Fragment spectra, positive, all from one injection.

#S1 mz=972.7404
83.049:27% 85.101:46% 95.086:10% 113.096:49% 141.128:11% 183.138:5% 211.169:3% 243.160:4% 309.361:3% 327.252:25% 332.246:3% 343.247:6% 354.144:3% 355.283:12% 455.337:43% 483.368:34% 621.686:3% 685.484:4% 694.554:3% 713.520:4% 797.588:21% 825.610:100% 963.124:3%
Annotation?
Fragments with one fitting formula: 141.128 C9H17O+, 95.086 C7H11+, 85.101 C6H13+, 83.049 C5H7O+. Elutes at 421 s.

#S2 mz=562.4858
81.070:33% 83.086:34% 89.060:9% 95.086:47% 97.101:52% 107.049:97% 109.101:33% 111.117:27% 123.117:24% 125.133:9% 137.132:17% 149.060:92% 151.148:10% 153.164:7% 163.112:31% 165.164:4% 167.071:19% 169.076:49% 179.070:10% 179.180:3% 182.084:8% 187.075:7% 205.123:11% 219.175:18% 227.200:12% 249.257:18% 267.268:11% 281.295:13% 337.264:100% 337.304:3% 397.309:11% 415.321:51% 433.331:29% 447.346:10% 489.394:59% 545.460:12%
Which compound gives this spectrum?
Likely formula C35H60O4 ([M+NH4]+, ion C35H64NO4+). Estimated probability 0.98. Elutes at 418 s.
Fragment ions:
  545.460 = C35H61O4+ (NH3 lost)
  489.394 = C31H53O4+ (C4H11N lost)
  447.346 = C28H47O4+
  433.331 = C27H45O4+
  267.268 = C18H35O+
  249.257 = C18H33+
  227.200 = C14H27O2+
  219.175 = C15H23O+
  205.123 = C13H17O2+
  187.075 = C12H11O2+
  179.070 = C10H11O3+
  167.071 = C9H11O3+
  163.112 = C11H15O+
  153.164 = C11H21+
  151.148 = C11H19+
  149.060 = C9H9O2+
  137.132 = C10H17+
  125.133 = C9H17+
  123.117 = C9H15+
  111.117 = C8H15+
  109.101 = C8H13+
  107.049 = C7H7O+
  97.101 = C7H13+
  95.086 = C7H11+
  83.086 = C6H11+
  81.070 = C6H9+

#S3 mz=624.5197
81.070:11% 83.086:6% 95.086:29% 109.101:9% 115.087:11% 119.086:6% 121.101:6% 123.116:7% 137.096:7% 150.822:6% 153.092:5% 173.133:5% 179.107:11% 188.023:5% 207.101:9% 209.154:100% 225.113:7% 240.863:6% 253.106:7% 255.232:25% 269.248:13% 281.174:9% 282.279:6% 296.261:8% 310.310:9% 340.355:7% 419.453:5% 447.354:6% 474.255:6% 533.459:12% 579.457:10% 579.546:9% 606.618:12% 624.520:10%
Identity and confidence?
Ion formula probably C37H70NO6+. Estimated probability 0.67. Elutes at 419 s.
Fragment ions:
  624.520 = C37H70NO6+ precursor
  310.310 = C20H40NO+
  282.279 = C18H36NO+
  281.174 = C16H25O4+
  269.248 = C17H33O2+
  255.232 = C16H31O2+
  225.113 = C12H17O4+
  209.154 = C13H21O2+
  207.101 = C12H15O3+
  179.107 = C11H15O2+
  173.133 = C13H17+
  153.092 = C9H13O2+
  137.096 = C9H13O+
  123.116 = C9H15+
  121.101 = C9H13+
  119.086 = C9H11+
  109.101 = C8H13+
  95.086 = C7H11+
  83.086 = C6H11+
  81.070 = C6H9+

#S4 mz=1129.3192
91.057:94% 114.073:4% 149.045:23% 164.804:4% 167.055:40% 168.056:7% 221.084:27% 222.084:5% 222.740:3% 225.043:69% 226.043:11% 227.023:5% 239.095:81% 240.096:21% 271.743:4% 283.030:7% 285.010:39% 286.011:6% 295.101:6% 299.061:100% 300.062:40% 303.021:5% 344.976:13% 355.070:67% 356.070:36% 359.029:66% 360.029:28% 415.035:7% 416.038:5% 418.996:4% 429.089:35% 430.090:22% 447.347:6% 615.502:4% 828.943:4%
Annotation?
Likely siloxane background ion. Estimated probability 0.95. Elutes at 416 s.

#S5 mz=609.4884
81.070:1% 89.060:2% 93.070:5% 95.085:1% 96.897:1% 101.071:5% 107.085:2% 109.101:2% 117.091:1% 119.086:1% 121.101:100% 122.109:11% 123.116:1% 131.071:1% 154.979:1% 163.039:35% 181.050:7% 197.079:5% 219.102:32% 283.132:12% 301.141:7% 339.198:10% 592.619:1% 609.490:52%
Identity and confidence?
Ion formula probably C40H65O4+. Estimated probability 0.65. Elutes at 415 s.
Fragment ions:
  609.490 = C40H65O4+ precursor
  283.132 = C18H19O3+
  219.102 = C13H15O3+
  181.050 = C9H9O4+
  163.039 = C9H7O3+
  121.101 = C9H13+
  93.070 = C7H9+

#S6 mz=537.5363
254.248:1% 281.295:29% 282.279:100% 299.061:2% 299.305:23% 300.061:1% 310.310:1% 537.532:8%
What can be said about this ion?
Likely N-[2-(hexadecanoylamino)ethyl]hexadecanamide, CCCCCCCCCCCCCCCC(=O)NCCNC(=O)CCCCCCCCCCCCCCC or a close isomer (C34H68N2O2, [M+H]+). Estimated probability 0.73. Elutes at 418 s.
Fragment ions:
  537.532 = C34H69N2O2+ precursor
  299.305 = C18H39N2O+
  282.279 = C18H36NO+
  281.295 = C18H37N2+
Ranked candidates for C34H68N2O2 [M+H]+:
  N-[2-(hexadecanoylamino)ethyl]hexadecanamide, CCCCCCCCCCCCCCCC(=O)NCCNC(=O)CCCCCCCCCCCCCCC: 0.73
  2-hexyl-N-[2-(2-hexyldecanoylamino)ethyl]decanamide, CCCCCCCCC(CCCCCC)C(=O)NCCNC(=O)C(CCCCCC)CCCCCCCC: 0.04
  none of these: 0.23

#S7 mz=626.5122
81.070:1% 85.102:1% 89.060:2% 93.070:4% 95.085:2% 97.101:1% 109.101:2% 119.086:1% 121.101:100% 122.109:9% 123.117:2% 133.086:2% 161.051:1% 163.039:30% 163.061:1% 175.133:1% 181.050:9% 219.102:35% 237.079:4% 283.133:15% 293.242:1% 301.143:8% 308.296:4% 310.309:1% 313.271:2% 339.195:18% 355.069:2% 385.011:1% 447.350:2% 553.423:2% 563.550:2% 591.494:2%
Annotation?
Ion formula probably C40H68NO4+. Estimated probability 0.69. Elutes at 416 s.
Fragment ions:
  339.195 = C22H27O3+
  301.143 = C18H21O4+
  283.133 = C18H19O3+
  219.102 = C13H15O3+
  181.050 = C9H9O4+
  163.039 = C9H7O3+
  121.101 = C9H13+
  93.070 = C7H9+

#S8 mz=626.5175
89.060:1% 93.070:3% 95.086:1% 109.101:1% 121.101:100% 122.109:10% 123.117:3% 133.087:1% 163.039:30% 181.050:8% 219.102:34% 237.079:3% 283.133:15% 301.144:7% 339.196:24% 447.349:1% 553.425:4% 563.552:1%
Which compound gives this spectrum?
Ion formula probably C40H68NO4+. Estimated probability 0.69. Elutes at 415 s.
Fragment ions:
  339.196 = C22H27O3+
  301.144 = C18H21O4+
  283.133 = C18H19O3+
  219.102 = C13H15O3+
  181.050 = C9H9O4+
  163.039 = C9H7O3+
  121.101 = C9H13+

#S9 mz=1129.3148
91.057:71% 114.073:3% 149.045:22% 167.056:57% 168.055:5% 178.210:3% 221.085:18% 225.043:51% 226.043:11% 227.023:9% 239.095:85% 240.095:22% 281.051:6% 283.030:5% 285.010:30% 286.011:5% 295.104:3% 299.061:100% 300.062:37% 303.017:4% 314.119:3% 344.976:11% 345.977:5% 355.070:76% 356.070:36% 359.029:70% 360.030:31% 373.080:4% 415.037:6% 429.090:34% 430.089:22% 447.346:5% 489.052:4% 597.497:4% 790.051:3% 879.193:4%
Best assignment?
Likely siloxane background ion. Estimated probability 0.95. Elutes at 423 s.

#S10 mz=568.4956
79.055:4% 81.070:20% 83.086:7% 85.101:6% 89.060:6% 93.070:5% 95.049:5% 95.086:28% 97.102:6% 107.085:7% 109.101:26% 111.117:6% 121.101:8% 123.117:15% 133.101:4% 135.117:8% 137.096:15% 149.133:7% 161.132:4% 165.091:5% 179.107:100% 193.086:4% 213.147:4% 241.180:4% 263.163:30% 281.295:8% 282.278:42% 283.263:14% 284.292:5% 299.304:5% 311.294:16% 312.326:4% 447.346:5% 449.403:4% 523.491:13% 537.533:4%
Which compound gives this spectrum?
Ion formula probably C34H66NO5+. Estimated probability 0.77. Elutes at 422 s.
Fragment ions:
  312.326 = C20H42NO+
  311.294 = C20H39O2+
  283.263 = C18H35O2+
  282.278 = C18H36NO+
  263.163 = C16H23O3+
  241.180 = C14H25O3+
  179.107 = C11H15O2+
  165.091 = C10H13O2+
  161.132 = C12H17+
  149.133 = C11H17+
  137.096 = C9H13O+
  135.117 = C10H15+
  133.101 = C10H13+
  123.117 = C9H15+
  121.101 = C9H13+
  111.117 = C8H15+
  109.101 = C8H13+
  107.085 = C8H11+
  97.102 = C7H13+
  95.086 = C7H11+
  95.049 = C6H7O+
  93.070 = C7H9+
  85.101 = C6H13+
  83.086 = C6H11+
  81.070 = C6H9+
  79.055 = C6H7+

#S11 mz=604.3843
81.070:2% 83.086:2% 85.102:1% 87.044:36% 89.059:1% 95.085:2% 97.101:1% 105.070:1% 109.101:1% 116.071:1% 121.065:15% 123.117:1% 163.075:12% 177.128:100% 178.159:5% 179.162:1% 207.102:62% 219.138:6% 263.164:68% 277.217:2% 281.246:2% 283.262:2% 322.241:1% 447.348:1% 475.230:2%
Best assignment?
Likely Cc1cc(CCC(=O)OCCOCCOCCOC(=O)CCc2cc(C)c(O)c(C(C)(C)C)c2)cc(C(C)(C)C)c1O (C34H50O8, [M+NH4]+). Class: Benzene and substituted derivatives. Estimated probability 0.84. Elutes at 416 s.
Fragment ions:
  263.164 = C16H23O3+
  219.138 = C14H19O2+
  207.102 = C12H15O3+
  178.159 = C12H20N+
  177.128 = C12H17O+
  163.075 = C10H11O2+
  121.065 = C8H9O+
  87.044 = C4H7O2+
Ranked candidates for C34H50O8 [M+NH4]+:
  Cc1cc(CCC(=O)OCCOCCOCCOC(=O)CCc2cc(C)c(O)c(C(C)(C)C)c2)cc(C(C)(C)C)c1O: 0.84
  none of these: 0.16

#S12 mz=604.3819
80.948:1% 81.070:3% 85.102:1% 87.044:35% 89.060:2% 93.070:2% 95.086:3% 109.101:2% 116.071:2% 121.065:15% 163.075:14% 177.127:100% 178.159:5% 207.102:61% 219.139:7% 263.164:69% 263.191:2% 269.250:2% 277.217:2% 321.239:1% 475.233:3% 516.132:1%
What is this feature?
Likely Cc1cc(CCC(=O)OCCOCCOCCOC(=O)CCc2cc(C)c(O)c(C(C)(C)C)c2)cc(C(C)(C)C)c1O (C34H50O8, [M+NH4]+). Class: Benzene and substituted derivatives. Estimated probability 0.84. Elutes at 415 s.
Fragment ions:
  263.164 = C16H23O3+
  219.139 = C14H19O2+
  207.102 = C12H15O3+
  178.159 = C12H20N+
  177.127 = C12H17O+
  163.075 = C10H11O2+
  121.065 = C8H9O+
  87.044 = C4H7O2+
Ranked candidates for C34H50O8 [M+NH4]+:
  Cc1cc(CCC(=O)OCCOCCOCCOC(=O)CCc2cc(C)c(O)c(C(C)(C)C)c2)cc(C(C)(C)C)c1O: 0.84
  none of these: 0.16

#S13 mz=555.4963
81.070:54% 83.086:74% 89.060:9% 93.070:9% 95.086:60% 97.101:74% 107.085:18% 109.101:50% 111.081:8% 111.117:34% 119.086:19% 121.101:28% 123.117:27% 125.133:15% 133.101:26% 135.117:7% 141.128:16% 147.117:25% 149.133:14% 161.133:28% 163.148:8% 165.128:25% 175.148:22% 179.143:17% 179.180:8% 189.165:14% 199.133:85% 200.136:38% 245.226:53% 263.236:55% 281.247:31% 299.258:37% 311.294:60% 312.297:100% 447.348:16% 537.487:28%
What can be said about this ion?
Likely formula C34H66O5 ([M+H]+, ion C34H67O5+). Estimated probability 0.79. Elutes at 423 s.
Fragment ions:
  537.487 = C34H65O4+ (H2O lost)
  311.294 = C20H39O2+
  299.258 = C18H35O3+
  281.247 = C18H33O2+
  263.236 = C18H31O+
  245.226 = C18H29+
  199.133 = C11H19O3+
  189.165 = C14H21+
  179.180 = C13H23+
  179.143 = C12H19O+
  175.148 = C13H19+
  165.128 = C11H17O+
  163.148 = C12H19+
  161.133 = C12H17+
  149.133 = C11H17+
  147.117 = C11H15+
  141.128 = C9H17O+
  135.117 = C10H15+
  133.101 = C10H13+
  125.133 = C9H17+
  123.117 = C9H15+
  121.101 = C9H13+
  119.086 = C9H11+
  111.117 = C8H15+
  111.081 = C7H11O+
  109.101 = C8H13+
  107.085 = C8H11+
  97.101 = C7H13+
  95.086 = C7H11+
  93.070 = C7H9+
  83.086 = C6H11+
  81.070 = C6H9+

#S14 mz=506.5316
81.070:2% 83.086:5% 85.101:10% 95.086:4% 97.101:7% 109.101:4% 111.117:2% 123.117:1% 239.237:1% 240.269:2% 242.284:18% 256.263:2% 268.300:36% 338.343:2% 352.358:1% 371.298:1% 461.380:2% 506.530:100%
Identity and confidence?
Likely formula C34H67NO ([M+H]+, ion C34H68NO+). Estimated probability 0.75. Elutes at 420 s.
Fragment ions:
  506.530 = C34H68NO+ precursor
  338.343 = C22H44NO+
  268.300 = C18H38N+
  256.263 = C16H34NO+
  242.284 = C16H36N+
  240.269 = C16H34N+
  111.117 = C8H15+
  109.101 = C8H13+
  97.101 = C7H13+
  95.086 = C7H11+
  85.101 = C6H13+
  83.086 = C6H11+
  81.070 = C6H9+
Ranked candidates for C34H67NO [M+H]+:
  N-[(Z)-octadec-9-enyl]hexadecanamide, CCCCCCCCC=CCCCCCCCCNC(=O)CCCCCCCCCCCCCCC: 0.28
  N-hexadecyloctadec-9-enamide, CCCCCCCCC=CCCCCCCCC(=O)NCCCCCCCCCCCCCCCC: 0.16
  none of these: 0.56

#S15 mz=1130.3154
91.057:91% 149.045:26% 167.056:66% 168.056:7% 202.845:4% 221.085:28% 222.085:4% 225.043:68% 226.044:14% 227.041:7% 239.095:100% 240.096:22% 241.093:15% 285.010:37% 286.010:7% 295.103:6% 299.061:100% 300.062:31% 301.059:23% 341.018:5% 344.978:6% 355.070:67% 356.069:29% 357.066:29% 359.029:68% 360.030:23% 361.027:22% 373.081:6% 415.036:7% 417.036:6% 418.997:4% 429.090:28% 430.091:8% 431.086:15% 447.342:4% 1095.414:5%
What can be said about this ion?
Likely siloxane background ion. Estimated probability 0.95. Elutes at 417 s.

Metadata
Species: Amycolatopsis
Instrument: Q-Exactive
Preparation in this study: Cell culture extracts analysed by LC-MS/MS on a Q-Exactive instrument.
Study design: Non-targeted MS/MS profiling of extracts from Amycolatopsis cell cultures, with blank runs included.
Material: cell culture extract
Method: Q-Exactive LC-MS/MS
Data set: Amycolatopsis Extracts
